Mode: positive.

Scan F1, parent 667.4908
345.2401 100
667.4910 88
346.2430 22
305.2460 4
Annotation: Tentative composition C40H68NaO6+. This scan alone may not settle the call. RT 6.3 min.

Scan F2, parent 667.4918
667.4916 100 C40H68NaO6+ precursor
345.2402 99
346.2427 26
305.2482 8
363.2505 7
665.4681 7
361.2353 5
427.2832 5 C27H39O4+
149.1308 4
341.2228 4
359.2213 4
Annotation: Tentative composition C40H68NaO6+. This scan alone may not settle the call. RT 6.3 min.

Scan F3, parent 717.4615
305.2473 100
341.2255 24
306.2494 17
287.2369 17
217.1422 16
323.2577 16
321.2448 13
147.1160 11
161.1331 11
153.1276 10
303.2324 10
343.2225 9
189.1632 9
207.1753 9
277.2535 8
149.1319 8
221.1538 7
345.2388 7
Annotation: By mass alone: 153.1276 C10H17O+, 147.1160 C11H15+. RT 6.4 min.

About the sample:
MS platform: maXis
Material: synthetic acyl ester mixture with fatty acid C20:2
Run type: standard
Method: LC-MS/MS, maXis Q-ToF, positive mode
Data set: Synthetic mixtures of acyl esters
Accession: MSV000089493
